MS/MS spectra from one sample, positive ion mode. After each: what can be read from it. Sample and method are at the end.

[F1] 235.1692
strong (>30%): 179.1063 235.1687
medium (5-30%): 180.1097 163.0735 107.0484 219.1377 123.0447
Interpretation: Likely 3,5-Ditert-butyl-4-hydroxybenzaldehyde, CC(C)(C)c1cc(C=O)cc(C(C)(C)C)c1O (C15H22O2, [M+H]+). RT = 6.0 min.
Possible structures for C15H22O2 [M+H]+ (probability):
0.89 3,5-Ditert-butyl-4-hydroxybenzaldehyde, CC(C)(C)c1cc(C=O)cc(C(C)(C)C)c1O
0.05 3,5-Di-tert-butylsalicylaldehyde, CC(C)(C)c1cc(C=O)c(O)c(C(C)(C)C)c1
0.06 other
Peaks:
235.1687 C15H23O2+ precursor
219.1377 C14H19O2+ loss of CH4
179.1063 C11H15O2+ (*c1cc(C=O)cc(C(C)(C)C)c1O)
123.0447 C7H7O2+
107.0484 C7H7O+

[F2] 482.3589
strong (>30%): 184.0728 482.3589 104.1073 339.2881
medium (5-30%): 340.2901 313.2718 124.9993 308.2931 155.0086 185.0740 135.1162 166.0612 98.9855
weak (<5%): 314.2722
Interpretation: Likely the lipid LPC O-16:0 (C24H52NO6P, [M+H]+). RT = 6.1 min.
Peaks:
482.3589 C24H53NO6P+ precursor
339.2881 C21H39O3+
313.2718 C19H37O3+
184.0728 C5H15NO4P+
166.0612 C5H13NO3P+
135.1162 C10H15+
124.9993 C2H6O4P+
104.1073 C5H14NO+

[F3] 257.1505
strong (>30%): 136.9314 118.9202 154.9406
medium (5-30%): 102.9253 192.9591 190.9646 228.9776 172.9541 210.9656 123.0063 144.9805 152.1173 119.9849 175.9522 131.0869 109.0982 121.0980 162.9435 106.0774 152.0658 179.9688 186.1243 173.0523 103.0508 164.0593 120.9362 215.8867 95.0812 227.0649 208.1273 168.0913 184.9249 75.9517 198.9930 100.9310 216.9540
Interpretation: Ion formula C15H22NaO2+; adduct and structure open. This ion alone may not settle the call. Some main peaks are unassigned, so the spectrum may be mixed. RT = 6.1 min

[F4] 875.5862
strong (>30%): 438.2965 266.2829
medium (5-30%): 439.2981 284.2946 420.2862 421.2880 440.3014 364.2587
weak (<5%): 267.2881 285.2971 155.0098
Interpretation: Tentative composition C42H89N2O12P2+. RT = 6.1 min.
Peaks:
364.2587 C18H39NO4P+
284.2946 C18H38NO+
266.2829 C18H36N+

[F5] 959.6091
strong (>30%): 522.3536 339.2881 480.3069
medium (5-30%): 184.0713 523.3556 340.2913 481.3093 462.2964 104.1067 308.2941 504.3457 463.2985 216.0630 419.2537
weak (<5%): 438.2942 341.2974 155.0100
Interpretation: Tentative composition C46H93N2O14P2+. Class: Glycerophospholipids. RT = 6.1 min.
Peaks:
339.2881 C21H39O3+
308.2941 C20H38NO+
216.0630 C5H15NO6P+
155.0100 C3H8O5P+
104.1067 C5H14NO+

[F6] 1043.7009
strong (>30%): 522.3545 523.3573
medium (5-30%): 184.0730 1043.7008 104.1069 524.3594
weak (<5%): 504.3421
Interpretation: Ion formula C52H105N2O14P2+; adduct and structure open. Some main peaks are unassigned, so the spectrum may be mixed. RT = 6.2 min

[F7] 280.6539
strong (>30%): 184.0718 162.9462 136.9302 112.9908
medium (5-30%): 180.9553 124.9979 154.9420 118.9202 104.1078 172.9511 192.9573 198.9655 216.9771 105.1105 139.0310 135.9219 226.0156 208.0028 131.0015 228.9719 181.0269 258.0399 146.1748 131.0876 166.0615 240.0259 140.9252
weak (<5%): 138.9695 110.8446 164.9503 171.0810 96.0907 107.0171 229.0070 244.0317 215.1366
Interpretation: Reads as inorganic or metal-containing ion. RT = 6.2 min

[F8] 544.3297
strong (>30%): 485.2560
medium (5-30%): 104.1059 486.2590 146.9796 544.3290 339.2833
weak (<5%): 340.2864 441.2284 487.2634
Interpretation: Mass differences fit C3H9N to 485.2560. By mass alone: 104.1059 C5H14NO+. Possible markers: 104.1059 (choline). No formula scored well. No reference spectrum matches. RT = 6.2 min

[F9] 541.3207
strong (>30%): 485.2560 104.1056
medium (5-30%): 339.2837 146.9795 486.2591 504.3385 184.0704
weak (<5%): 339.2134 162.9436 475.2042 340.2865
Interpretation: Mass differences fit C4H8 to 485.2560. By mass alone: 104.1056 C5H14NO+. Possible markers: 104.1056 (choline). No formula scored well. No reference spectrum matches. RT = 6.2 min

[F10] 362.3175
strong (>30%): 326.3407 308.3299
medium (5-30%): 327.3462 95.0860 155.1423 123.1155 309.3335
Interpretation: Tentative composition C21H45ClNO+. RT = 6.2 min.
Peaks:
326.3407 C21H44NO+ loss of HCl
308.3299 C21H42N+ loss of H3ClO
155.1423 C10H19O+
123.1155 C9H15+
95.0860 C7H11+

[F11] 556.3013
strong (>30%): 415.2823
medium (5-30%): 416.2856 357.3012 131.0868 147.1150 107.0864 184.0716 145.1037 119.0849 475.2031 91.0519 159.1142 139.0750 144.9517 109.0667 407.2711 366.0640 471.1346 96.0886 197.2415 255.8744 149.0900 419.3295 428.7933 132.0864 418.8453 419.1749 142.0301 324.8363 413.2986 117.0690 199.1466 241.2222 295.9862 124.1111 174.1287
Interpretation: Tentative composition C28H47NO8P+. Class: Glycerophospholipids. RT = 6.3 min.
Peaks:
415.2823 C26H39O4+
407.2711 C24H40O3P+
357.3012 C21H41O4+
199.1466 C15H19+
184.0716 C5H15NO4P+
174.1287 C12H16N+
139.0750 C8H11O2+
124.1111 C8H14N+
119.0849 C9H11+
117.0690 C9H9+
107.0864 C8H11+

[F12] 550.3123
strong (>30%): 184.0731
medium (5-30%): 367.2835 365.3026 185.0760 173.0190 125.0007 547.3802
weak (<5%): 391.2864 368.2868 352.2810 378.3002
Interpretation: Tentative composition C26H49NO9P+. Class: Glycerophospholipids. RT = 6.3 min.
Peaks:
391.2864 C24H39O4+
378.3002 C23H40NO3+
367.2835 C22H39O4+
365.3026 C23H41O3+
352.2810 C21H38NO3+
184.0731 C5H15NO4P+
125.0007 C2H6O4P+

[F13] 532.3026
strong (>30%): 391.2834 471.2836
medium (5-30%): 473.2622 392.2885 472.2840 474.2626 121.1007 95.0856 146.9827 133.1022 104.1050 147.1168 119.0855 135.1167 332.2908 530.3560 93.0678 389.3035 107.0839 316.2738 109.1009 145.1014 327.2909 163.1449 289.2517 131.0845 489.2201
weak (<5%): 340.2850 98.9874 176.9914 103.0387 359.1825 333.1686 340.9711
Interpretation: Tentative composition C26H47NO8P+. RT = 6.3 min.
Peaks:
474.2626 C23H41NO7P+ loss of C3H6O
473.2622 C24H42O7P+ loss of C2H5NO
471.2836 C25H44O6P+ loss of CH3NO2
391.2834 C24H39O4+
389.3035 C25H41O3+
359.1825 C14H32O8P+
340.2850 C20H38NO3+
333.1686 C12H30O8P+
289.2517 C20H33O+
147.1168 C11H15+
146.9827 C4H4O4P+
145.1014 C11H13+
135.1167 C10H15+
133.1022 C10H13+
131.0845 C10H11+
121.1007 C9H13+
119.0855 C9H11+
109.1009 C8H13+
107.0839 C8H11+
103.0387 C4H7O3+
95.0856 C7H11+

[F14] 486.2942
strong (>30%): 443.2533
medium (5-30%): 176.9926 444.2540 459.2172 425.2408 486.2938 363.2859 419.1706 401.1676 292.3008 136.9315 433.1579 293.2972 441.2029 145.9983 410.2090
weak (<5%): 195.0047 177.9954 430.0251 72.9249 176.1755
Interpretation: Likely the lipid LPE O-18:2 (C23H46NO6P, [M+Na]+). RT = 6.4 min.
Peaks:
486.2938 C23H46NNaO6P+ precursor
443.2533 C21H41NaO6P+ loss of C2H5N
425.2408 C21H39NaO5P+ loss of C2H7NO
363.2859 C21H40NaO3+
292.3008 C20H38N+
176.9926 C3H7NaO5P+
145.9983 C2H6NNaO3P+

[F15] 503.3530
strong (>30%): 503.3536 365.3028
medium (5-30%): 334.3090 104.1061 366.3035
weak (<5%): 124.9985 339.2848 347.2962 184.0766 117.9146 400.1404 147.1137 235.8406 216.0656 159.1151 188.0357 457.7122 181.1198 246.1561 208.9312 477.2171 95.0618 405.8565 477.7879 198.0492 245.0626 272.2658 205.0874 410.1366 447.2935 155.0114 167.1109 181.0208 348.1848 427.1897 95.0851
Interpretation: By mass alone: 104.1061 C5H14NO+, 95.0851 C7H11+. Possible markers: 104.1061 (choline). No formula scored well. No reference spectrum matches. RT = 6.4 min

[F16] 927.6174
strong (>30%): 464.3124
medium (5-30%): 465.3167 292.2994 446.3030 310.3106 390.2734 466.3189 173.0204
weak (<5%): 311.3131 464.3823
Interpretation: Tentative composition C46H93N2O12P2+. This ion alone may not settle the call. RT = 6.4 min.
Peaks:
464.3823 C25H55NO4P+
390.2734 C20H41NO4P+
310.3106 C20H40NO+
292.2994 C20H38N+

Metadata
Species: Homo sapiens
Acquired on: maXis
Study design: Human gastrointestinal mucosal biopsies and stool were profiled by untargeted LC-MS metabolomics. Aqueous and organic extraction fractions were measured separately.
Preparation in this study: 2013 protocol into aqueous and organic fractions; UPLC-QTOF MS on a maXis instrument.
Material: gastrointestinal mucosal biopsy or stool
Method: organic extract, maXis
Project: Human dataset
